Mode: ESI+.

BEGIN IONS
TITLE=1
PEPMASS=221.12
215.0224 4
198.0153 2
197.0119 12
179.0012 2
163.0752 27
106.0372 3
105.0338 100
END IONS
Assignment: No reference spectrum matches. No confident formula. Eluted at 5.5 min.

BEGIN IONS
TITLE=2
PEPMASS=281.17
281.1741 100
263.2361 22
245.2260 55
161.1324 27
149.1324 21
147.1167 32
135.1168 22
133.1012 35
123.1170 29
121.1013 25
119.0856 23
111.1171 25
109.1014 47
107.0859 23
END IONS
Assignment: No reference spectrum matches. No confident formula. Low-mass fragments fit 161.1324 C12H17+, 147.1167 C11H15+, 133.1012 C10H13+, 123.1170 C9H15+, 109.1014 C8H13+. Eluted at 5.4 min.

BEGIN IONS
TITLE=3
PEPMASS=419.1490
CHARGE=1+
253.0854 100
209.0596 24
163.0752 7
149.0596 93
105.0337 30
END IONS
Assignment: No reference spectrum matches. No confident formula. Eluted at 5.4 min.

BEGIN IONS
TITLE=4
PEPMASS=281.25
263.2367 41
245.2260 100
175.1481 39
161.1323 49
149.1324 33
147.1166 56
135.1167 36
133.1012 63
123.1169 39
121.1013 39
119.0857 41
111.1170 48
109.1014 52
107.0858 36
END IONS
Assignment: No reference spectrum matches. No confident formula. Eluted at 5.5 min.

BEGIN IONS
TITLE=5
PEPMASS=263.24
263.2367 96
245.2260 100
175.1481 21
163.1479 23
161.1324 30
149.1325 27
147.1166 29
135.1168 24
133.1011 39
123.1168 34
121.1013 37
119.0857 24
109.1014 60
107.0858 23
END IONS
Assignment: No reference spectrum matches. No confident formula. Eluted at 5.5 min.

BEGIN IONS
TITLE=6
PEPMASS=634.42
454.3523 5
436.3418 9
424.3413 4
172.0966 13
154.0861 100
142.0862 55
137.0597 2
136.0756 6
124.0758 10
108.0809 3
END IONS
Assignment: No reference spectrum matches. No confident formula. Low-mass fragments fit 154.0861 C8H12NO2+, 142.0862 C7H12NO2+, 136.0756 C8H10NO+, 124.0758 C7H10NO+. Eluted at 5.4 min.

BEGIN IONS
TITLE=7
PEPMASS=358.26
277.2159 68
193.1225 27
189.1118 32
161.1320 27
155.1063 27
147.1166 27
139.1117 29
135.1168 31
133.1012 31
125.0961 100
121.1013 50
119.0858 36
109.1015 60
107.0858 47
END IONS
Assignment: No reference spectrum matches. No confident formula. Low-mass fragments fit 125.0961 C8H13O+, 121.1013 C9H13+, 119.0858 C9H11+, 109.1015 C8H13+, 107.0858 C8H11+. Eluted at 5.4 min.

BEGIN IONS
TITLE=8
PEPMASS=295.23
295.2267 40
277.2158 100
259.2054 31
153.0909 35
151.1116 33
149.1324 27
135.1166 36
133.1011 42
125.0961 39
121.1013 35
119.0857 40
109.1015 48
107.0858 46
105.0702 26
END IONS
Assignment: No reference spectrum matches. No confident formula. Eluted at 5.4 min.

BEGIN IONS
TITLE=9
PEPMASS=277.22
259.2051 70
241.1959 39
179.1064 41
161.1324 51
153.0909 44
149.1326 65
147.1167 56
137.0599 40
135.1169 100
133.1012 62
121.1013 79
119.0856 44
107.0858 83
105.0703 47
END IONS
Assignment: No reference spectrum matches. No confident formula. Eluted at 5.4 min.

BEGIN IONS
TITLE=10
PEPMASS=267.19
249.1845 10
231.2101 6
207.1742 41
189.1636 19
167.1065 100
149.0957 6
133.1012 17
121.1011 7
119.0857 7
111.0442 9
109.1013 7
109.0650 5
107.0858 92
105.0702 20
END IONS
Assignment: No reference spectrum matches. No confident formula. Low-mass fragments fit 133.1012 C10H13+, 119.0857 C9H11+, 109.1013 C8H13+, 107.0858 C8H11+, 105.0702 C8H9+. Eluted at 5.4 min.

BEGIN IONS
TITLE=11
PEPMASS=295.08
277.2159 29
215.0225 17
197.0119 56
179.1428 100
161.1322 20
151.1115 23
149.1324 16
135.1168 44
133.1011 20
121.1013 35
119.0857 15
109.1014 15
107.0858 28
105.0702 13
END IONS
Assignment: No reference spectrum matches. No confident formula. Low-mass fragments fit 133.1011 C10H13+, 121.1013 C9H13+, 119.0857 C9H11+, 109.1014 C8H13+, 107.0858 C8H11+. Eluted at 5.5 min.

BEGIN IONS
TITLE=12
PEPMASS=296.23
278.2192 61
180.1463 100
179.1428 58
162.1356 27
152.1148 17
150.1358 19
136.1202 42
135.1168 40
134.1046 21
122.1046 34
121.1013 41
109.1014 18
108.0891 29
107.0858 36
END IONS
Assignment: Composition C18H31O3+; not identified further. What was isolated is the M+1 isotope of that ion. Eluted at 5.5 min.

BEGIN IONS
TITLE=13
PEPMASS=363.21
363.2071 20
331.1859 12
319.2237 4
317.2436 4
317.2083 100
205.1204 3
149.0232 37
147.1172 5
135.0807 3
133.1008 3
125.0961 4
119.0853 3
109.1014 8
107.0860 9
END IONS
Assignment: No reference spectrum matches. No confident formula. Low-mass fragments fit 109.1014 C8H13+, 107.0860 C8H11+. Eluted at 5.4 min.

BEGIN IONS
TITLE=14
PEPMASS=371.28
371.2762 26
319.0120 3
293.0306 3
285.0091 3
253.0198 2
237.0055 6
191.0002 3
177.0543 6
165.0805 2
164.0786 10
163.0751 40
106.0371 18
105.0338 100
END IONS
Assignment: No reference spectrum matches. No confident formula. Eluted at 5.5 min.

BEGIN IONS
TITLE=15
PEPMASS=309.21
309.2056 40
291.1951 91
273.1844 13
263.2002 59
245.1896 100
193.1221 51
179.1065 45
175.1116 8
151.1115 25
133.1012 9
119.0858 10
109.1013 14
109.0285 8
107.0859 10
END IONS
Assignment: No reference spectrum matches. No confident formula. Low-mass fragments fit 133.1012 C10H13+, 119.0858 C9H11+, 109.1013 C8H13+, 109.0285 C6H5O2+, 107.0859 C8H11+. Eluted at 5.4 min.

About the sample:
Organisms in the study include: Homo sapiens, Felis catus
Mass spectrometer: qExactive
Extract: 70% methanol swab extract
Method: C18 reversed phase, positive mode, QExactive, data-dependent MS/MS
Title: Fermentation Festival Samples GNPS
Repository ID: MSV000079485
